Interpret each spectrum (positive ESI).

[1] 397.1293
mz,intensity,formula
231.0807,243,C17H11O+
234.0677,264,C16H10O2+•
276.0783,237,C18H12O3+•
277.0863,336,C18H13O3+
294.0888,273,C18H14O4+•
304.0732,274,C19H12O4+•
305.0811,319,C19H13O4+
322.0838,243,C19H14O5+•
337.1072,999,C20H17O5+
365.1024,497,C21H17O6+
Best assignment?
Tentative composition C22H21O7+. This ion alone may not settle the call. Confidence 0.76. Retention 6.5 min.

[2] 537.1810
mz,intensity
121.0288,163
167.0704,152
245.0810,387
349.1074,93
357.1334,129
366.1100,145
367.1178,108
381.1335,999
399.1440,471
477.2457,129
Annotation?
Ranked ion formulas (unconfirmed): C26H35O8P2+, score 0.09. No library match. Retention 6.5 min.

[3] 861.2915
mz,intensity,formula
175.0368,999,C8H8NaO3+
439.1367,76,C22H24NaO8+
440.1436,44,
453.1523,171,C23H26NaO8+
483.1629,45,C24H28NaO9+
637.2247,41,C32H38NaO12+
861.2944,413,C43H50NaO17+ precursor
Identity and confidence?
Tentative composition C43H50NaO17+. Confidence 0.66. Retention 6.5 min.

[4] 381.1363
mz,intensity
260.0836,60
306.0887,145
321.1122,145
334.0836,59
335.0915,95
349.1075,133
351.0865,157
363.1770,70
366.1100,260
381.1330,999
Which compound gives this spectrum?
Formula: undetermined. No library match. Retention 6.6 min.

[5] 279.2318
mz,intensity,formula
81.0706,973,C6H9+
93.0705,273,C7H9+
95.0861,999,C7H11+
107.0860,267,C8H11+
109.1016,457,C8H13+
121.1016,255,C9H13+
123.1172,270,C9H15+
137.1326,254,C10H17+
261.1857,234,
279.2332,899,C18H31O2+ precursor
Annotation?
Probably FA 18:3, C18H30O2, as [M+H]+. Confidence 0.81. Retention 6.6 min.

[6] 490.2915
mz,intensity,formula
86.0970,999,C5H12N+
116.0709,334,C5H10NO2+
229.1548,110,C11H21N2O3+
234.1489,484,C14H20NO2+
262.1438,234,C15H20NO3+
375.2279,41,C21H31N2O4+
Identity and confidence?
Likely formula C26H39N3O6 ([M+H]+, ion C26H40N3O6+). Class: Carboxylic acids and derivatives. Confidence 0.86. Retention 6.6 min.

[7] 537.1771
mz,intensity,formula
107.0497,88,C7H7O+
121.0287,222,C7H5O2+
167.0704,369,C9H11O3+
245.0810,368,C14H13O4+
357.1333,183,C20H21O6+
366.1101,112,C21H18O6+•
367.1178,98,C21H19O6+
381.1335,839,C22H21O6+
399.1440,609,C22H23O7+
477.2461,999,
Identity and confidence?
The ion is C29H29O10+. Confidence 0.96. Retention 6.6 min.

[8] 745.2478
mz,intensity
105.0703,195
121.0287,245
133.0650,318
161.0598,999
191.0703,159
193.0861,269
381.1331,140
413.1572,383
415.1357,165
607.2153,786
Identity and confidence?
Low-mass fragments fit 105.0703 C8H9+. Ranked ion formulas (unconfirmed): C38H42NaO14+, score 0.22. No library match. Retention 6.7 min.

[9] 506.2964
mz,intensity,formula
125.0963,271,C8H13O+
163.1118,361,C11H15O+
189.1122,216,C9H17O4+
227.1277,999,C12H19O4+
245.1383,253,C12H21O5+
265.1434,648,C15H21O4+
283.1539,413,C15H23O5+
435.2375,193,C24H35O7+
453.2481,235,C24H37O8+
471.2589,575,C24H39O9+
What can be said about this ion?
Likely formula C24H40O10 ([M+NH4]+, ion C24H44NO10+). Confidence 0.87. Retention 6.7 min.

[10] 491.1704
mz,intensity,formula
107.0495,199,C7H7O+
167.0704,999,C9H11O3+
191.0703,583,C11H11O3+
199.0754,274,C13H11O2+
233.0961,225,C17H13O+
261.0910,356,C18H13O2+
289.0859,766,C19H13O3+
290.0936,180,C19H14O3+•
321.1121,854,C20H17O4+
353.1384,228,C21H21O5+
Which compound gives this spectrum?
Likely formula C28H26O8 ([M+H]+, ion C28H27O8+). Class: 2-arylbenzofuran flavonoids. Confidence 0.73. Retention 6.8 min.

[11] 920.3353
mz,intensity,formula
121.0287,999,C7H5O2+
167.0704,870,C9H11O3+
181.0497,164,C9H9O4+
191.0704,208,C11H11O3+
245.0809,654,C14H13O4+
263.0913,116,C14H15O5+
367.1177,139,C21H19O6+
399.1442,206,C22H23O7+
417.1544,282,C22H25O8+
573.2122,112,C33H33O9+
What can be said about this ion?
Likely formula C47H50O18 ([M+NH4]+, ion C47H54NO18+). Confidence 0.77. Retention 6.8 min.

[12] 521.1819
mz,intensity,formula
121.0287,481,C7H5O2+
167.0704,144,C9H11O3+
229.0860,137,C14H13O3+
231.1019,117,C14H15O3+
291.1015,147,C19H15O3+
323.1277,96,C20H19O4+
351.1227,145,C21H19O5+
353.1020,104,C20H17O6+
368.1257,195,C21H20O6+•
383.1490,999,C22H23O6+
Best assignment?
Likely formula C29H28O9 ([M+H]+, ion C29H29O9+). Confidence 0.71. Retention 6.8 min.

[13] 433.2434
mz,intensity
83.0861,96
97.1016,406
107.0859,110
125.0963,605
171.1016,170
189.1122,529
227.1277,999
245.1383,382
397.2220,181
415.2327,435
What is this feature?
Reads as magnesium adduct ion (MgC18H39N3O5S+). Confidence 0.54. Retention 6.8 min.

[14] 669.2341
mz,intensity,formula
121.0286,124,C7H5O2+
273.0907,125,C19H13O2+
290.0934,118,C19H14O3+•
291.1013,172,C19H15O3+
301.0857,131,C20H13O3+
309.1118,158,C19H17O4+
319.0963,999,C20H15O4+
320.1041,145,C20H16O4+•
321.1118,291,C20H17O4+
351.1225,383,C21H19O5+
Best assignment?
Tentative composition C38H37O11+. Confidence 0.67. Retention 6.9 min.

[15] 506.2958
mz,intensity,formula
97.1016,124,C7H13+
121.1014,162,C9H13+
125.0963,208,C8H13O+
139.1118,109,C9H15O+
163.1117,126,C11H15O+
189.1121,196,C9H17O4+
227.1277,999,C12H19O4+
245.1383,750,C12H21O5+
301.1645,157,C15H25O6+
471.2589,504,C24H39O9+
What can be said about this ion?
Tentative composition C24H44NO10+. Confidence 0.88. Retention 6.9 min.

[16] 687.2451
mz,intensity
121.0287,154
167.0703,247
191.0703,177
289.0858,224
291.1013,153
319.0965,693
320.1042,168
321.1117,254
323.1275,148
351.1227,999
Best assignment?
Ranked ion formulas (unconfirmed): C38H39O12+, score 0.31; C26H43N2O19+, score 0.20. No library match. Retention 6.9 min.

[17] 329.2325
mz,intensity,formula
81.0341,50,C5H5O+
81.0705,49,C6H9+
83.0862,57,C6H11+
121.0287,999,C7H5O2+
125.0963,47,C8H13O+
157.1224,47,C9H17O2+
193.1224,116,
211.1329,167,C12H19O3+
275.2006,58,C18H27O2+
293.2111,183,C18H29O3+
Annotation?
Likely formula C18H32O5 ([M+H]+, ion C18H33O5+). Confidence 0.87. Retention 7.0 min.

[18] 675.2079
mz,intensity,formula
121.0287,289,C7H5O2+
167.0704,179,C9H11O3+
181.0497,79,C9H9O4+
245.0810,999,C14H13O4+
307.0964,58,C19H15O4+
339.1230,80,C20H19O5+
367.1178,154,C21H19O6+
399.1441,158,C22H23O7+
417.1546,54,C22H25O8+
537.1759,71,C29H29O10+
What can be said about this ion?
Tentative composition C36H35O13+. Confidence 0.61. Retention 7.0 min.

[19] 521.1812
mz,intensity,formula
121.0287,585,C7H5O2+
167.0704,117,C9H11O3+
229.0860,142,C14H13O3+
231.1021,99,C14H15O3+
291.1016,142,C19H15O3+
323.1278,99,C20H19O4+
351.1228,173,C21H19O5+
353.1020,94,C20H17O6+
368.1256,188,C21H20O6+•
383.1491,999,C22H23O6+
Best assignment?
Likely formula C29H28O9 ([M+H]+, ion C29H29O9+). Confidence 0.71. Retention 7.0 min.

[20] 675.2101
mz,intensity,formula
121.0287,284,C7H5O2+
167.0704,180,C9H11O3+
181.0497,83,C9H9O4+
245.0810,999,C14H13O4+
307.0963,57,C19H15O4+
339.1230,77,C20H19O5+
367.1177,163,C21H19O6+
399.1439,157,C22H23O7+
417.1545,57,C22H25O8+
537.1754,77,C29H29O10+
What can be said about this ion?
Tentative composition C36H35O13+. Confidence 0.61. Retention 7.0 min.

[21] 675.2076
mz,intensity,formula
121.0288,296,C7H5O2+
167.0705,177,C9H11O3+
181.0497,83,C9H9O4+
245.0810,999,C14H13O4+
307.0966,61,C19H15O4+
339.1232,78,C20H19O5+
367.1178,157,C21H19O6+
399.1441,170,C22H23O7+
417.1546,55,C22H25O8+
537.1760,81,C29H29O10+
What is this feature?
Tentative composition C36H35O13+. Confidence 0.61. Retention 7.0 min.

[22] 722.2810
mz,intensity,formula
265.0858,64,C17H13O3+
291.1015,121,C19H15O3+
307.0963,32,
309.1120,132,C19H17O4+
319.0965,293,C20H15O4+
321.1121,64,C20H17O4+
337.1071,999,C20H17O5+
338.1148,51,
351.1226,235,C21H19O5+
369.1334,740,C21H21O6+
What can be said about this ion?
Tentative composition C38H44NO13+. Confidence 0.54. Retention 7.0 min.

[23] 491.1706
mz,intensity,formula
107.0496,197,C7H7O+
121.0287,769,C7H5O2+
167.0704,999,C9H11O3+
191.0704,569,C11H11O3+
199.0755,277,C13H11O2+
233.0963,237,C17H13O+
261.0911,382,C18H13O2+
289.0860,753,C19H13O3+
321.1123,928,C20H17O4+
353.1384,488,C21H21O5+
Identity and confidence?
Likely formula C28H26O8 ([M+H]+, ion C28H27O8+). Confidence 0.73. Retention 7.0 min.

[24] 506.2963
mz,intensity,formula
125.0964,157,C8H13O+
163.1119,157,C11H15O+
181.1225,187,C11H17O2+
189.1123,142,C9H17O4+
191.1068,212,C12H15O2+
227.1279,999,C12H19O4+
245.1385,187,C12H21O5+
283.1541,305,C15H23O5+
453.2487,319,C24H37O8+
471.2592,337,C24H39O9+
What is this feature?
Likely formula C24H40O10 ([M+NH4]+, ion C24H44NO10+). Confidence 0.88. Retention 7.0 min.

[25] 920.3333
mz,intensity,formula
121.0288,999,C7H5O2+
167.0705,755,C9H11O3+
181.0497,214,C9H9O4+
191.0704,155,C11H11O3+
233.0805,149,C13H13O4+
245.0810,980,C14H13O4+
367.1178,304,C21H19O6+
399.1442,544,C22H23O7+
417.1547,243,C22H25O8+
537.1760,140,C29H29O10+
Identity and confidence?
Likely formula C47H50O18 ([M+NH4]+, ion C47H54NO18+). Confidence 0.77. Retention 7.0 min.

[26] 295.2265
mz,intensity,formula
81.0705,452,C6H9+
93.0704,400,C7H9+
95.0861,401,C7H11+
107.0860,403,C8H11+
109.1016,341,C8H13+
121.1015,357,C9H13+
133.1014,330,C10H13+
277.1801,999,
277.2161,980,C18H29O2+
295.2265,606,C18H31O3+ precursor
What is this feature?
The ion is C18H31O3+. Confidence 1.00. Retention 7.0 min.

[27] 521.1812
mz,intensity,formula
121.0287,610,C7H5O2+
167.0705,136,C9H11O3+
229.0861,124,C14H13O3+
291.1015,154,C19H15O3+
319.0964,95,C20H15O4+
323.1277,103,C20H19O4+
351.1229,171,C21H19O5+
353.1018,104,C20H17O6+
368.1257,203,C21H20O6+•
383.1491,999,C22H23O6+
Annotation?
Likely formula C29H28O9 ([M+H]+, ion C29H29O9+). Confidence 0.70. Retention 7.1 min.

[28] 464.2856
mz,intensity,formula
125.0964,481,C8H13O+
139.1119,441,C9H15O+
189.1123,566,C9H17O4+
203.1279,580,C10H19O4+
227.1279,693,C12H19O4+
241.1436,813,C13H21O4+
245.1385,999,C12H21O5+
259.1541,893,C13H23O5+
411.2379,376,C22H35O7+
429.2485,840,C22H37O8+
Identity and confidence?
Tentative composition C22H42NO9+. Retention 7.2 min.

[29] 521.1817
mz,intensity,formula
121.0288,999,C7H5O2+
167.0705,98,C9H11O3+
229.0862,127,C14H13O3+
263.1070,79,C18H15O2+
291.1018,145,C19H15O3+
323.1277,98,C20H19O4+
351.1229,208,C21H19O5+
353.1020,92,C20H17O6+
368.1257,168,C21H20O6+•
383.1493,914,C22H23O6+
Identity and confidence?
Likely formula C29H28O9 ([M+H]+, ion C29H29O9+). Confidence 0.71. Retention 7.2 min.

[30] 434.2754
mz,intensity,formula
97.1017,254,C7H13+
109.1017,458,C8H13+
125.0964,433,C8H13O+
171.1017,112,C9H15O3+
173.1175,221,C9H17O3+
189.1124,449,C9H17O4+
227.1280,999,C12H19O4+
229.1437,639,C12H21O4+
245.1386,689,C12H21O5+
399.2382,820,C21H35O7+
Identity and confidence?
Likely formula C21H36O8 ([M+NH4]+, ion C21H40NO8+). Confidence 0.97. Retention 7.2 min.

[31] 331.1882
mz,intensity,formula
81.0705,16,C6H9+
95.0861,15,C7H11+
109.1016,21,C8H13+
173.1175,23,C9H17O3+
203.1068,155,C13H15O2+
215.1070,16,
221.1150,156,C11H18NaO3+
243.1382,19,C16H19O2+
243.1745,17,C17H23O+
331.1888,999,C18H28NaO4+ precursor
Identity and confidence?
Tentative composition C18H28NaO4+. Confidence 0.83. Retention 7.2 min.

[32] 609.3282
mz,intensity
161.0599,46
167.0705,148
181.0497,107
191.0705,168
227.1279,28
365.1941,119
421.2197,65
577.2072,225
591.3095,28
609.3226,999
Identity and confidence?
Formula: undetermined. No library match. Retention 7.2 min.

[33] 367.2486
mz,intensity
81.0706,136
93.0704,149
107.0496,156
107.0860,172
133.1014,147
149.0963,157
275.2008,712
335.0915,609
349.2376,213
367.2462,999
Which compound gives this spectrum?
Precursor loses H2O to 349.2376. Low-mass fragments fit 149.0963 C10H13O+, 133.1014 C10H13+, 107.0860 C8H11+, 107.0496 C7H7O+, 93.0704 C7H9+, 81.0706 C6H9+. Formula: undetermined. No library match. Retention 7.2 min.

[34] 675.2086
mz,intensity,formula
121.0288,320,C7H5O2+
167.0704,185,C9H11O3+
181.0498,80,C9H9O4+
245.0811,999,C14H13O4+
307.0963,56,C19H15O4+
339.1230,86,C20H19O5+
367.1179,174,C21H19O6+
399.1441,209,C22H23O7+
417.1544,51,C22H25O8+
537.1758,76,C29H29O10+
What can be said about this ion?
Tentative composition C36H35O13+. Confidence 0.61. Retention 7.2 min.

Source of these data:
Source: Mus musculus
MS platform: Q Exactive
Study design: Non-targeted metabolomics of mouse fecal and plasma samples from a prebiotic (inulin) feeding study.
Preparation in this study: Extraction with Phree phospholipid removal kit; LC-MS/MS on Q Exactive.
Extract: Phree phospholipid removal kit
Treatment: inulin prebiotic
Title: Plasma and Fecal Samples
